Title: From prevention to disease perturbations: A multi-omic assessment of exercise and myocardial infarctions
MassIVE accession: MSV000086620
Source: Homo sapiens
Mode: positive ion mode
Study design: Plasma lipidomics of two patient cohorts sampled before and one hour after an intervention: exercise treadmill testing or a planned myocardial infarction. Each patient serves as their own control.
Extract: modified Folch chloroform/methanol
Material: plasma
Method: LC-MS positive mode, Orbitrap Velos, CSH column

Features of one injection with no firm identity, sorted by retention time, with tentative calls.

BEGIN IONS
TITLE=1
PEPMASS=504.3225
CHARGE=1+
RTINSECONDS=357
319.109 50 C17H20O4P+
375.172 999 C21H28O4P+
431.234 702 C25H36O4P+ loss of C4H11N
487.297 213 C29H44O4P+ loss of NH3
END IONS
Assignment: Best ion formula, uncertain: C29H47NO4P+.
Chance of each structure for C29H43O4P [M+NH4]+: CC(C)(C)c1cc2c(c(C(C)(C)C)c1)OP(=O)(O)Oc1c(cc(C(C)(C)C)cc1C(C)(C)C)C2, p=47%; other, p=53%

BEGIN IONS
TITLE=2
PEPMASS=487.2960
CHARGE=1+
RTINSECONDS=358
263.046 12
319.109 196 C17H20O4P+
375.172 999 C21H28O4P+
431.234 150 C25H36O4P+ loss of C4H8
END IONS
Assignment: Tentatively CC(C)(C)c1cc2c(c(C(C)(C)C)c1)OP(=O)(O)Oc1c(cc(C(C)(C)C)cc1C(C)(C)C)C2 (C29H43O4P, [M+H]+).
Chance of each structure for C29H43O4P [M+H]+: CC(C)(C)c1cc2c(c(C(C)(C)C)c1)OP(=O)(O)Oc1c(cc(C(C)(C)C)cc1C(C)(C)C)C2, p=54%; CC(C)(C)c1ccc2c(C(C)(C)C)c1Cc1c(C(C)(C)C)ccc(c1C(C)(C)C)OP(=O)(O)O2, p=4%; COP1(=O)Oc2c(cc(C(C)(C)C)cc2C(C)(C)C)-c2cc(C(C)(C)C)cc(C(C)(C)C)c2O1, p=4%; CC(C)(C)c1cc2c(c(C(C)(C)C)c1)Cc1c(cc(C(C)(C)C)cc1C(C)(C)C)OP(=O)(O)O2, p=4%; other, p=34%

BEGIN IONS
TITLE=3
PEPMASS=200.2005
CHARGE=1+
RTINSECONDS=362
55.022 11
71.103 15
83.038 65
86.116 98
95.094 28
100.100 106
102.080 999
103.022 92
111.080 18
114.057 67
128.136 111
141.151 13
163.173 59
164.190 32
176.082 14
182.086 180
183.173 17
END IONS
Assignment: Best ion formula, uncertain: C12H26NO+. Much of the strong signal is not assigned to this ion.

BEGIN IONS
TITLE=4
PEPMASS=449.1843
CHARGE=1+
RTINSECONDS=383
97.005 81 CH6O3P+
117.010 999
147.021 535 C5H8O3P+
149.036 141 C5H10O3P+
159.020 61 C6H8O3P+
165.031 243 C5H10O4P+
179.047 148 C6H12O4P+
197.057 60
211.052 54 C10H12O3P+
213.008 175 C5H11O5P2+
215.083 63 C10H16O3P+
243.018 862 C6H13O6P2+
353.187 77 C19H30O4P+ loss of CH5O3P
361.096 152 C15H23O6P2+ loss of C5H12O
371.198 55
387.148 59 C18H29O5P2+ loss of C2H6O2
417.159 191 C19H31O6P2+ loss of CH4O
449.184 75 C20H35O7P2+ (precursor)
END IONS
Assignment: Best ion formula, uncertain: C20H35O7P2+.

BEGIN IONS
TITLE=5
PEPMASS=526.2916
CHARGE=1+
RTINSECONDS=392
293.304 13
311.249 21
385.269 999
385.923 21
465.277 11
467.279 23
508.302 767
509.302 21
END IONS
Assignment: Composition C27H45NO7P+; not identified further. A better scan would help confirm this.

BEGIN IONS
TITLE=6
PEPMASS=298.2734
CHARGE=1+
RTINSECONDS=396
139.128 25
153.198 18
157.160 14
165.159 25
169.153 17
171.199 22
183.198 25
185.188 30
193.170 23
197.200 32
199.223 20
207.206 19
211.208 33
225.234 26
245.264 160
263.272 532
281.247 999 C18H33O2+ loss of NH3
281.896 27
END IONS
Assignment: Best ion formula, uncertain: C18H36NO2+.

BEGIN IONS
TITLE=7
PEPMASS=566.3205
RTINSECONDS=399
104.107 366 C5H14NO+
146.982 44 C2H5NaO4P+
361.274 12
383.256 19
463.223 12
507.248 999 C25H41NaO7P+ loss of C3H9N
508.245 16
566.322 109 C28H50NNaO7P+ (precursor)
END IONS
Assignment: Probably LPC 20:4, C28H50NO7P, as [M+Na]+.

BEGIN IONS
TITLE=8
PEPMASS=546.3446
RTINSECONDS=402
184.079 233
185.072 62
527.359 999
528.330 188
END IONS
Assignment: Best ion formula, uncertain: C28H51NO7P+. The selected precursor is its M+2 isotope peak.

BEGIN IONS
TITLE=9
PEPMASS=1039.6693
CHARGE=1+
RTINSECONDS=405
104.107 569 C5H14NO+
105.110 30
125.000 37
184.074 999 C5H15NO4P+
185.077 54
258.111 41 C8H21NO6P+
337.275 26
502.331 176
503.334 57
520.341 827
521.344 262
522.346 37
534.356 12
END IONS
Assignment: Best ion formula, uncertain: C52H101N2O14P2+.

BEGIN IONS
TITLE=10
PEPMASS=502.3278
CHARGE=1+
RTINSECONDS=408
95.085 8 C7H11+
109.101 5
119.086 6
121.101 5
125.000 29 C2H6O4P+
163.016 49 C5H8O4P+
166.063 8 C5H13NO3P+
181.026 22 C5H10O5P+
184.074 11 C5H15NO4P+
203.180 8 C15H23+
263.237 6
269.227 5
330.280 11 C22H36NO+
361.274 48 C23H37O3+
362.278 8
443.256 162 C23H40O6P+ loss of C3H9N
444.260 35
502.329 999 C26H49NO6P+ (precursor)
END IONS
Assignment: Best ion formula, uncertain: C26H49NO6P+.

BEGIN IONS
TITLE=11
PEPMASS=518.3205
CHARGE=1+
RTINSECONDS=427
104.107 22
146.982 999 C2H5NaO4P+
239.237 12
257.248 19
313.274 719 C19H37O3+
314.277 41
335.256 35
459.249 991 C21H41NaO7P+ loss of C3H9N
460.252 63
518.322 201 C24H50NNaO7P+ (precursor)
END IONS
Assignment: Tentatively the lipid LPC 16:0 (C24H50NO7P, [M+Na]+).

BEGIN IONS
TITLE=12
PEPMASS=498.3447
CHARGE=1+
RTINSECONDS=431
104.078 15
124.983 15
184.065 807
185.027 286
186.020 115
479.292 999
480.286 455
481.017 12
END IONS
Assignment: Best ion formula, uncertain: C24H51NO7P+. The selected precursor is its M+2 isotope peak.

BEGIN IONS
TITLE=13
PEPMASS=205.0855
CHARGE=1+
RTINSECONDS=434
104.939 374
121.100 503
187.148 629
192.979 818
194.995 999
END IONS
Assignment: Best ion formula, uncertain: C12H13O3+. A better scan would help confirm this.

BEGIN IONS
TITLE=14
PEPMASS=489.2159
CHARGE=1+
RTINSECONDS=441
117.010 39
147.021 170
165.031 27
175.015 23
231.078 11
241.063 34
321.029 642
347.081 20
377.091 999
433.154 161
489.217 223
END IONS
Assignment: Losses from the precursor: C4H8 to 433.154. Formula candidates: C23H39O7P2+, score 0.15. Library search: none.

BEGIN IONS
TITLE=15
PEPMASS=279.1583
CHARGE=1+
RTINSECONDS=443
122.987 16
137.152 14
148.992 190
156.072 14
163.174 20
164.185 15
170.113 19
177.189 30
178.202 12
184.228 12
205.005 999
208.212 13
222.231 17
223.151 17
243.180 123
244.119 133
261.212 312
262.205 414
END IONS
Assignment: Composition C16H23O4+; not identified further. A better scan would help confirm this. Much of the strong signal is not assigned to this ion.

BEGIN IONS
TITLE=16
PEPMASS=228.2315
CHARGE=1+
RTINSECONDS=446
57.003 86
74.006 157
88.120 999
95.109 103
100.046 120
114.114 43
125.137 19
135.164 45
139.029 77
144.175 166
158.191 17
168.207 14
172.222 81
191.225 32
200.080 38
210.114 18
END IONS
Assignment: Best ion formula, uncertain: C14H30NO+. A better scan would help confirm this.

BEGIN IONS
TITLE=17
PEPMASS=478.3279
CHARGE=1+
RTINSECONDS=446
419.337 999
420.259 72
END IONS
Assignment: Composition C24H49NO6P+; not identified further. A better scan would help confirm this.

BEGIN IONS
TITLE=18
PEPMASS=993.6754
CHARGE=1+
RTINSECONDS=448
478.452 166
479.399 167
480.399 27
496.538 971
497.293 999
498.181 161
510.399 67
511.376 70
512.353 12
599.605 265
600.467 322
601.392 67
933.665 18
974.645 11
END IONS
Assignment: Best ion formula, uncertain: C48H101N2O14P2+. The selected precursor is its M+2 isotope peak.

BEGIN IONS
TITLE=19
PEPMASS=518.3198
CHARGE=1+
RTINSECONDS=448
104.107 395 C5H14NO+
146.982 104 C2H5NaO4P+
313.274 78 C19H37O3+
415.222 18
459.248 999 C21H41NaO7P+ loss of C3H9N
518.322 46 C24H50NNaO7P+ (precursor)
END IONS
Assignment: Probably LPC 16:0, C24H50NO7P, as [M+Na]+.

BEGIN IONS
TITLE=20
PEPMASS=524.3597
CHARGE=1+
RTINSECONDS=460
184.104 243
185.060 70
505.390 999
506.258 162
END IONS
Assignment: Best ion formula, uncertain: C26H53NO7P+. The selected precursor is its M+2 isotope peak.

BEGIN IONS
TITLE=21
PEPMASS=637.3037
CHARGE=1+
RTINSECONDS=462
147.117 19
239.047 17
295.110 15
337.024 91 C11H15O8P2+
393.087 208 C15H23O8P2+
394.090 25
469.118 55 C21H27O8P2+
525.181 437 C25H35O8P2+
526.184 99
581.243 999 C29H43O8P2+ loss of C4H8
582.247 268
637.307 137 C33H51O8P2+ (precursor)
END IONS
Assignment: Best ion formula, uncertain: C33H51O8P2+.
Chance of each structure for C33H50O8P2 [M+H]+: CC(C)(C)c1ccc(OP2(=O)OCC3(CO2)COP(=O)(Oc2ccc(C(C)(C)C)cc2C(C)(C)C)OC3)c(C(C)(C)C)c1, p=47%; other, p=53%

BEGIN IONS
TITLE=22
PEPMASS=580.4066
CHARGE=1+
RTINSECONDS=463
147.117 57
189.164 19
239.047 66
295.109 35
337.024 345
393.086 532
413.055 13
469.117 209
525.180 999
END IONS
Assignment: Best ion formula, uncertain: C28H59N3O7P+. A better scan would help confirm this. Much of the strong signal is not assigned to this ion.

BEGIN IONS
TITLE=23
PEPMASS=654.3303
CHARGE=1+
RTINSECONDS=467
98.980 31
159.834 31
166.049 30
186.205 30
258.181 31
393.085 90 C15H23O8P2+
409.918 32
412.249 33
413.034 54
423.659 37
469.098 63
525.181 306 C25H35O8P2+
581.242 999 C29H43O8P2+ loss of C4H11N
632.911 29
637.305 373 C33H51O8P2+ loss of NH3
END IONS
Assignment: Best ion formula, uncertain: C33H54NO8P2+.
Chance of each structure for C33H50O8P2 [M+NH4]+: CC(C)(C)c1ccc(OP2(=O)OCC3(CO2)COP(=O)(Oc2ccc(C(C)(C)C)cc2C(C)(C)C)OC3)c(C(C)(C)C)c1, p=33%; other, p=67%

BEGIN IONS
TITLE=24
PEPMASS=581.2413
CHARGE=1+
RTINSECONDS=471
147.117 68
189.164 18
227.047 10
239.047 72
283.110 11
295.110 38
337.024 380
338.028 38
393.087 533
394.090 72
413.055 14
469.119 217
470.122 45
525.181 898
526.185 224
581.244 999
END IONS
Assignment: Losses from the precursor: C4H8 to 525.181. By mass alone: 147.117 C11H15+. No confident formula. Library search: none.

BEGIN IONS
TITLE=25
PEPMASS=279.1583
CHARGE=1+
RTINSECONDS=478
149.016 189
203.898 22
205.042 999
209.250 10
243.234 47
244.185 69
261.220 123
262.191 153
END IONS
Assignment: Best ion formula, uncertain: C16H23O4+. A better scan would help confirm this. Much of the strong signal is not assigned to this ion.
